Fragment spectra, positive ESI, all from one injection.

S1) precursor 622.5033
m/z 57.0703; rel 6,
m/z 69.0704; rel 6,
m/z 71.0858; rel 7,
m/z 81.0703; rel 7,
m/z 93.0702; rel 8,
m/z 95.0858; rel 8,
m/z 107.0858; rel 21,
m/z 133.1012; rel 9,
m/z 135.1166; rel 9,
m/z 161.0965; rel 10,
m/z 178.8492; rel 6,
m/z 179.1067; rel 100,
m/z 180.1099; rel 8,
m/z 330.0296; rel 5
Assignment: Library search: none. Formula: undetermined. By mass alone: 107.0858 C8H11+, 95.0858 C7H11+, 93.0702 C7H9+, 81.0703 C6H9+, 71.0858 C5H11+, 69.0704 C5H9+, 57.0703 C4H9+. Eluted at 8.9 min.

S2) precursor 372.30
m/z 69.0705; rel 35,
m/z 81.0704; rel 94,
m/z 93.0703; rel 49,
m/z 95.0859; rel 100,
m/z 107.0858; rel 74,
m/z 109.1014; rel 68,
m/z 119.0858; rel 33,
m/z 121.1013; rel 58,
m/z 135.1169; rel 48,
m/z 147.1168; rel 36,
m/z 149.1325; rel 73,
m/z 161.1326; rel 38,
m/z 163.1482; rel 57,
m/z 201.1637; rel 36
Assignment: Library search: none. Formula: undetermined. By mass alone: 163.1482 C12H19+, 161.1326 C12H17+, 149.1325 C11H17+, 147.1168 C11H15+, 119.0858 C9H11+, 109.1014 C8H13+, 107.0858 C8H11+, 95.0859 C7H11+, 93.0703 C7H9+, 81.0704 C6H9+, 69.0705 C5H9+. Eluted at 7.9 min.

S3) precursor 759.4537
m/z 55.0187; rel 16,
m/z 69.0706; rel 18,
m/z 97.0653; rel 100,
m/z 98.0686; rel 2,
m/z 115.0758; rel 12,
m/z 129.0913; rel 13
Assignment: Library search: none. Formula: undetermined. By mass alone: 129.0913 C7H13O2+, 115.0758 C6H11O2+, 97.0653 C6H9O+. Eluted at 7.8 min.

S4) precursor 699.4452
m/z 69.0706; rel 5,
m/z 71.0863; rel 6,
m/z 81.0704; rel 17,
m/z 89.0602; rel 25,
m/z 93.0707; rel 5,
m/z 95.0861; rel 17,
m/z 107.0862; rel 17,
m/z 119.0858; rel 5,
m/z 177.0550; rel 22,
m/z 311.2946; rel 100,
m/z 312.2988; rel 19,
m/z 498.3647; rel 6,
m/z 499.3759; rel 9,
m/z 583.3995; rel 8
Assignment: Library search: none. Formula: undetermined. By mass alone: 119.0858 C9H11+, 107.0862 C8H11+, 95.0861 C7H11+, 89.0602 C4H9O2+, 81.0704 C6H9+. Eluted at 8.7 min.

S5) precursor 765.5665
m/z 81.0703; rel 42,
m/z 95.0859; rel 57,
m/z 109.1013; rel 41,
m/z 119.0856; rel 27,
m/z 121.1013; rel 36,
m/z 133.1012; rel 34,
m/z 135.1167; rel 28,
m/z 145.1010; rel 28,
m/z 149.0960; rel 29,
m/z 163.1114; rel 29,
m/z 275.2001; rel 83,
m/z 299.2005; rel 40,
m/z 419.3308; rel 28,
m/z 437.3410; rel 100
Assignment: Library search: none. Formula: undetermined. By mass alone: 149.0960 C10H13O+, 145.1010 C11H13+, 119.0856 C9H11+, 109.1013 C8H13+, 95.0859 C7H11+, 81.0703 C6H9+. Eluted at 8.2 min.

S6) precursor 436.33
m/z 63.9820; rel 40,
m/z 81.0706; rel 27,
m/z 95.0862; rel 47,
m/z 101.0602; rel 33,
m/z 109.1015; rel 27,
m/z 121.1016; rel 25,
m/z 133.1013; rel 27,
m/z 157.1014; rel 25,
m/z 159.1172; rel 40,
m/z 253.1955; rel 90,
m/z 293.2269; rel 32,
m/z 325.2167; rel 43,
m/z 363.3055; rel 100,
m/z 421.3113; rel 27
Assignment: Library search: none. Formula: undetermined. By mass alone: 159.1172 C12H15+, 157.1014 C12H13+, 109.1015 C8H13+, 101.0602 C5H9O2+, 95.0862 C7H11+. Eluted at 8.7 min.

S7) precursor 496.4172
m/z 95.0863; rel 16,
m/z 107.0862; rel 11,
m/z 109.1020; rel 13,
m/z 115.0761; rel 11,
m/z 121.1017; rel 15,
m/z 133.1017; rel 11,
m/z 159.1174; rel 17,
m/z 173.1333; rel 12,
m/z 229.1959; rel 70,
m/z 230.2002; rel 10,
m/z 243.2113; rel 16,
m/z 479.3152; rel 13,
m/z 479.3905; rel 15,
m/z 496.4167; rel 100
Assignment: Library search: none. Formula: undetermined. By mass alone: 173.1333 C13H17+, 159.1174 C12H15+, 107.0862 C8H11+. Eluted at 10.0 min.

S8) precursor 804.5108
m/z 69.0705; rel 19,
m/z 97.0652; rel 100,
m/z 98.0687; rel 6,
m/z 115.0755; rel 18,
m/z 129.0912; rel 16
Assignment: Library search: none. Formula: undetermined. By mass alone: 129.0912 C7H13O2+, 115.0755 C6H11O2+, 97.0652 C6H9O+, 69.0705 C5H9+. Eluted at 7.8 min.

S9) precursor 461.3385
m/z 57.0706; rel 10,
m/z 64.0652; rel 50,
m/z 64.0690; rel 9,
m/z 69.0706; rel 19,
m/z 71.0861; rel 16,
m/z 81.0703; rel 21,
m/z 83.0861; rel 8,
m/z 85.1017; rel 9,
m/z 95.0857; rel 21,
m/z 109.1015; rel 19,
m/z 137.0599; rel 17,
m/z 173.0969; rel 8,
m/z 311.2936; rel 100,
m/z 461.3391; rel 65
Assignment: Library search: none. Formula: undetermined. By mass alone: 109.1015 C8H13+, 95.0857 C7H11+, 85.1017 C6H13+, 83.0861 C6H11+, 81.0703 C6H9+, 71.0861 C5H11+. Eluted at 8.6 min.

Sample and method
Species: Euphorbiaceae
Mass spectrometer: Q-Exactive Plus
Study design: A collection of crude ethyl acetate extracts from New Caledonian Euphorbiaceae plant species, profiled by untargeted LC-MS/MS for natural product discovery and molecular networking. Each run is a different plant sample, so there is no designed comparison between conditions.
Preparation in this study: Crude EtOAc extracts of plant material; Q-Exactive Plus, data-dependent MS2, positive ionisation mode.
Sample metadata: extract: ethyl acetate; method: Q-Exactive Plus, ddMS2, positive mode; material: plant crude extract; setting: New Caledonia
Project: New Caledonian Euphorbiaceae part1
MassIVE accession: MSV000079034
